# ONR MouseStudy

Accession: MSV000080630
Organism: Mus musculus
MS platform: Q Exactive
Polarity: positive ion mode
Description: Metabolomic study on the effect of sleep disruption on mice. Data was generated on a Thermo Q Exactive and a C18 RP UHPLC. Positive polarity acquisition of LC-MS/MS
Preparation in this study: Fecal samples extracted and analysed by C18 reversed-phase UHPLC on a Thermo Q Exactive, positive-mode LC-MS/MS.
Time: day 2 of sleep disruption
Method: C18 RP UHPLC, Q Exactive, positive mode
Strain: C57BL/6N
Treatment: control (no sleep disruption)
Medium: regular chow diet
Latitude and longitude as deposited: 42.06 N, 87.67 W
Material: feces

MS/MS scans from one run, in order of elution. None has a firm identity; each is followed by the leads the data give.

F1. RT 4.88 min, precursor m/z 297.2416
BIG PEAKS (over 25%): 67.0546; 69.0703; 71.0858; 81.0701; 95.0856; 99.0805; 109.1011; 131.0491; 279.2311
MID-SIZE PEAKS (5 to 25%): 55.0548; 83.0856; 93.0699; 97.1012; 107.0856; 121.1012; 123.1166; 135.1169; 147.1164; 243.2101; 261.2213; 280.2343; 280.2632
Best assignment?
The ion is C18H33O3+.
Fragment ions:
  m/z 55.0548 C4H7+
  m/z 67.0546 C5H7+
  m/z 69.0703 C5H9+
  m/z 71.0858 C5H11+
  m/z 81.0701 C6H9+
  m/z 83.0856 C6H11+
  m/z 93.0699 C7H9+
  m/z 95.0856 C7H11+
  m/z 97.1012 C7H13+
  m/z 99.0805 C6H11O+
  m/z 107.0856 C8H11+
  m/z 109.1011 C8H13+
  m/z 123.1166 C9H15+
  m/z 135.1169 C10H15+
  m/z 147.1164 C11H15+
  m/z 243.2101 C18H27+ (3 H2O lost)
  m/z 261.2213 C18H29O+ (2 H2O lost)
  m/z 279.2311 C18H31O2+ (H2O lost)

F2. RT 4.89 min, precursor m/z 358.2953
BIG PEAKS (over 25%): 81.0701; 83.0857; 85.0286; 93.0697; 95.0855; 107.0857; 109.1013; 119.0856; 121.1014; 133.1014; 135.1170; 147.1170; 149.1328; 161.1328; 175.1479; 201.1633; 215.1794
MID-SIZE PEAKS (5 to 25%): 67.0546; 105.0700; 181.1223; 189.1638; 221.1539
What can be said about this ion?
The ion is C20H40NO4+. A better scan would help confirm this.
Fragment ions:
  m/z 67.0546 C5H7+
  m/z 81.0701 C6H9+
  m/z 83.0857 C6H11+
  m/z 85.0286 C4H5O2+
  m/z 93.0697 C7H9+
  m/z 95.0855 C7H11+
  m/z 105.0700 C8H9+
  m/z 107.0857 C8H11+
  m/z 109.1013 C8H13+
  m/z 119.0856 C9H11+
  m/z 133.1014 C10H13+
  m/z 135.1170 C10H15+
  m/z 147.1170 C11H15+
  m/z 149.1328 C11H17+
  m/z 161.1328 C12H17+
  m/z 175.1479 C13H19+
  m/z 181.1223 C11H17O2+
  m/z 189.1638 C14H21+

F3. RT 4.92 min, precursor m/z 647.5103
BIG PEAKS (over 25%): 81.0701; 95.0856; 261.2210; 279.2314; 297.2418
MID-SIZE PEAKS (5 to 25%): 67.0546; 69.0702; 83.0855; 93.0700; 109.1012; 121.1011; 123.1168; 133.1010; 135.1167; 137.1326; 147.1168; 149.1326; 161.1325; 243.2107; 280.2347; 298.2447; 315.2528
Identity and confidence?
By mass alone: 161.1325 C12H17+, 149.1326 C11H17+, 147.1168 C11H15+, 137.1326 C10H17+, 135.1167 C10H15+, 133.1010 C10H13+, 123.1168 C9H15+, 109.1012 C8H13+, 95.0856 C7H11+, 93.0700 C7H9+, 83.0855 C6H11+, 81.0701 C6H9+, 69.0702 C5H9+, 67.0546 C5H7+. Tentative formulas, best first: C36H71O9+, score 0.41; C37H67N4O5+, score 0.09.

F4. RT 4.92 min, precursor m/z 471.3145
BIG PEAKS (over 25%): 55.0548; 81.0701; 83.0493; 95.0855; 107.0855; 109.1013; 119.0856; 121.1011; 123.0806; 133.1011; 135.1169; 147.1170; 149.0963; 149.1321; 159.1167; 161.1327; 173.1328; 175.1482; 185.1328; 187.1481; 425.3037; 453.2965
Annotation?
By mass alone: 173.1328 C13H17+, 161.1327 C12H17+, 159.1167 C12H15+, 149.1321 C11H17+, 147.1170 C11H15+, 135.1169 C10H15+, 133.1011 C10H13+, 119.0856 C9H11+, 109.1013 C8H13+, 107.0855 C8H11+, 95.0855 C7H11+, 81.0701 C6H9+, 55.0548 C4H7+.

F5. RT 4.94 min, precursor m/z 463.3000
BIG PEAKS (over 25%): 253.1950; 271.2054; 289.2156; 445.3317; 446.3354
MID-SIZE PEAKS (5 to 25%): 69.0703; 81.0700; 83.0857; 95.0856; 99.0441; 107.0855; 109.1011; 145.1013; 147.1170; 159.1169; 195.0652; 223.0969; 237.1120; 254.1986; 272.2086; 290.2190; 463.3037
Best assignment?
By mass alone: 159.1169 C12H15+, 147.1170 C11H15+, 145.1013 C11H13+, 109.1011 C8H13+, 107.0855 C8H11+, 95.0856 C7H11+, 83.0857 C6H11+, 81.0700 C6H9+, 69.0703 C5H9+.

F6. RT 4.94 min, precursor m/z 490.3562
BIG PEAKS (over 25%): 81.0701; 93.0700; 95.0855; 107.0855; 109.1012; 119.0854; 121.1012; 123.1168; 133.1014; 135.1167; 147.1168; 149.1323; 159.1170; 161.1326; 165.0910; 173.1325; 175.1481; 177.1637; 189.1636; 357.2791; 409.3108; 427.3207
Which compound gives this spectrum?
By mass alone: 173.1325 C13H17+, 161.1326 C12H17+, 159.1170 C12H15+, 149.1323 C11H17+, 147.1168 C11H15+, 135.1167 C10H15+, 133.1014 C10H13+, 123.1168 C9H15+, 119.0854 C9H11+, 109.1012 C8H13+, 107.0855 C8H11+, 95.0855 C7H11+, 93.0700 C7H9+, 81.0701 C6H9+.

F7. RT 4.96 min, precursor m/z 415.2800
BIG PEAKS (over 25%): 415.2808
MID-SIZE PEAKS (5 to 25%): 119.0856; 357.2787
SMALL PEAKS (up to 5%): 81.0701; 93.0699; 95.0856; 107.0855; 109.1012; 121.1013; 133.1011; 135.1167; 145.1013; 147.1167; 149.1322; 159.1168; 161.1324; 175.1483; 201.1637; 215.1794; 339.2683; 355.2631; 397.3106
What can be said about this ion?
Likely ChenoDeoxyCholic acid, CC(CCC(=O)O)C1CCC2C3C(O)CC4CC(O)CCC4(C)C3CCC12C or a close isomer (C24H40O4, [M+Na]+). Class: Steroids and steroid derivatives.
Ranked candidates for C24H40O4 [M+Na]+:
  Deoxycholic acid, CC(CCC(=O)O)C1CCC2C3CCC4CC(O)CCC4(C)C3CC(O)C12C, p=0.30
  CC(CCC(=O)O)C1CCC2C3CCC4CC(O)CCC4(C)C3C(O)CC12C, p=0.07
  ChenoDeoxyCholic acid, CC(CCC(=O)O)C1CCC2C3C(O)CC4CC(O)CCC4(C)C3CCC12C, p=0.07
  not listed, p=0.56
Fragment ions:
  m/z 81.0701 C6H9+
  m/z 93.0699 C7H9+
  m/z 95.0856 C7H11+
  m/z 107.0855 C8H11+
  m/z 109.1012 C8H13+
  m/z 119.0856 C9H11+
  m/z 133.1011 C10H13+
  m/z 135.1167 C10H15+
  m/z 145.1013 C11H13+
  m/z 147.1167 C11H15+
  m/z 149.1322 C11H17+
  m/z 159.1168 C12H15+
  m/z 161.1324 C12H17+
  m/z 175.1483 C13H19+
  m/z 201.1637 C15H21+
  m/z 215.1794 C16H23+
  m/z 339.2683 C24H35O+ (H5NaO3 lost)
  m/z 415.2808 C24H40NaO4+ precursor

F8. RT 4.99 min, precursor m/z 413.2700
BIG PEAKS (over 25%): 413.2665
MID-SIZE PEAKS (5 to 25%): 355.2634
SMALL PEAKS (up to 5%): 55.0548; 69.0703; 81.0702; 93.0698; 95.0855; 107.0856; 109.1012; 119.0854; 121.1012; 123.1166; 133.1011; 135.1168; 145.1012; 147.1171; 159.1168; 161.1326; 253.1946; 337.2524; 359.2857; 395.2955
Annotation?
By mass alone: 161.1326 C12H17+, 159.1168 C12H15+, 147.1171 C11H15+, 145.1012 C11H13+, 135.1168 C10H15+, 133.1011 C10H13+, 123.1166 C9H15+, 119.0854 C9H11+, 109.1012 C8H13+, 107.0856 C8H11+, 95.0855 C7H11+, 93.0698 C7H9+, 81.0702 C6H9+, 69.0703 C5H9+, 55.0548 C4H7+. Tentative formulas, best first: C26H37O4+, score 0.21.

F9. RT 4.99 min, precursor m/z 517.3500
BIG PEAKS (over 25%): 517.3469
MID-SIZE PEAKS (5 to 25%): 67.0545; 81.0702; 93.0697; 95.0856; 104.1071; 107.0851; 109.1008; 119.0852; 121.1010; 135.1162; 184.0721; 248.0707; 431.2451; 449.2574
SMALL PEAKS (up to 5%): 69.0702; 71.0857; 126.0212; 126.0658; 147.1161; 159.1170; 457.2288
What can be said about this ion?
By mass alone: 159.1170 C12H15+, 147.1161 C11H15+, 135.1162 C10H15+, 126.0658 C5H8N3O+, 119.0852 C9H11+, 109.1008 C8H13+, 107.0851 C8H11+, 104.1071 C5H14NO+, 95.0856 C7H11+, 93.0697 C7H9+, 81.0702 C6H9+, 71.0857 C5H11+, 69.0702 C5H9+, 67.0545 C5H7+.

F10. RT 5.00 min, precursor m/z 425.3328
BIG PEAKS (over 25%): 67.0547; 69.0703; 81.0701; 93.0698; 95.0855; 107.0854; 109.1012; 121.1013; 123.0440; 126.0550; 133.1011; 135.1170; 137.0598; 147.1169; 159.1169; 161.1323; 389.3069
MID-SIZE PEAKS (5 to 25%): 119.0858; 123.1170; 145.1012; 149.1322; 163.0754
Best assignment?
By mass alone: 161.1323 C12H17+, 159.1169 C12H15+, 149.1322 C11H17+, 147.1169 C11H15+, 145.1012 C11H13+, 135.1170 C10H15+, 133.1011 C10H13+, 123.1170 C9H15+, 119.0858 C9H11+, 109.1012 C8H13+, 107.0854 C8H11+, 95.0855 C7H11+, 93.0698 C7H9+, 81.0701 C6H9+, 69.0703 C5H9+, 67.0547 C5H7+.

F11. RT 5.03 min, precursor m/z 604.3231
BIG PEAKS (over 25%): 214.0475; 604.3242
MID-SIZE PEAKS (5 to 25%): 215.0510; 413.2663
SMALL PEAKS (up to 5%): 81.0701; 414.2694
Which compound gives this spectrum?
Ion C34H47NNaO7+, likely [M+Na]+ of C34H47NO7; structure open. A better scan would help confirm this.
Ranked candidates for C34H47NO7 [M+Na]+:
  CC(CCC(=O)O)C1CCC2C3C(O)CC4CC(OC(=O)CC5C(=O)Nc6ccccc65)CCC4(C)C3CC(O)C12C (in silico), p=0.14
  not listed, p=0.86
Fragment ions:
  m/z 214.0475 C10H9NNaO3+
  m/z 604.3242 C34H47NNaO7+ precursor

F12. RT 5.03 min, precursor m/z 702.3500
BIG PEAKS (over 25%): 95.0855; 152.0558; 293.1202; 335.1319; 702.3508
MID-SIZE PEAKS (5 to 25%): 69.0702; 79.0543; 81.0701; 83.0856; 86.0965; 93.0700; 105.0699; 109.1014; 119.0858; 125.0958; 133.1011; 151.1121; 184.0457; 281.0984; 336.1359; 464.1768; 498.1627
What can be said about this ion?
By mass alone: 151.1121 C10H15O+, 133.1011 C10H13+, 119.0858 C9H11+, 109.1014 C8H13+, 105.0699 C8H9+, 95.0855 C7H11+, 93.0700 C7H9+, 86.0965 C5H12N+, 83.0856 C6H11+, 81.0701 C6H9+, 79.0543 C6H7+, 69.0702 C5H9+.

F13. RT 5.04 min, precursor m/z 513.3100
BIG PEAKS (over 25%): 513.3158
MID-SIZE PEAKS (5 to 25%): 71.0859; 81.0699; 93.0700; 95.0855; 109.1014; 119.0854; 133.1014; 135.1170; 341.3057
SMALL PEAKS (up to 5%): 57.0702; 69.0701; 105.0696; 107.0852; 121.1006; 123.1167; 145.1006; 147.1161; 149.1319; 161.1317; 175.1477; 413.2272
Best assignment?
By mass alone: 149.1319 C11H17+, 147.1161 C11H15+, 145.1006 C11H13+, 135.1170 C10H15+, 133.1014 C10H13+, 123.1167 C9H15+, 119.0854 C9H11+, 109.1014 C8H13+, 107.0852 C8H11+, 105.0696 C8H9+, 95.0855 C7H11+, 93.0700 C7H9+, 81.0699 C6H9+, 71.0859 C5H11+, 69.0701 C5H9+, 57.0702 C4H9+. Tentative formulas, best first: C33H41N2O3+, score 0.10.

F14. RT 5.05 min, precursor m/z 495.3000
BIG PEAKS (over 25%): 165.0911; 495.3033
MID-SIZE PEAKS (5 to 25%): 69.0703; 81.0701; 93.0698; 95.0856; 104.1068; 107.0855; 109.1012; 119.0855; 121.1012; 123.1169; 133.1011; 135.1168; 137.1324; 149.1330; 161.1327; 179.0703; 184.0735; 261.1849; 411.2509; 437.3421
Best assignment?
By mass alone: 161.1327 C12H17+, 149.1330 C11H17+, 137.1324 C10H17+, 135.1168 C10H15+, 133.1011 C10H13+, 123.1169 C9H15+, 119.0855 C9H11+, 109.1012 C8H13+, 107.0855 C8H11+, 104.1068 C5H14NO+, 95.0856 C7H11+, 93.0698 C7H9+, 81.0701 C6H9+, 69.0703 C5H9+.

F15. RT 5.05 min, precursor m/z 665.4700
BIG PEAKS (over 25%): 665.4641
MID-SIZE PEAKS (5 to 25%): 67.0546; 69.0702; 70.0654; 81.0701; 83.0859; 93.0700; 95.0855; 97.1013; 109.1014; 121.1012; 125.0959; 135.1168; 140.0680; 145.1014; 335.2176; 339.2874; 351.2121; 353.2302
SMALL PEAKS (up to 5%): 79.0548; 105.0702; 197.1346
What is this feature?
By mass alone: 145.1014 C11H13+, 135.1168 C10H15+, 109.1014 C8H13+, 105.0702 C8H9+, 97.1013 C7H13+, 95.0855 C7H11+, 93.0700 C7H9+, 83.0859 C6H11+, 81.0701 C6H9+, 79.0548 C6H7+, 70.0654 C4H8N+, 69.0702 C5H9+, 67.0546 C5H7+.
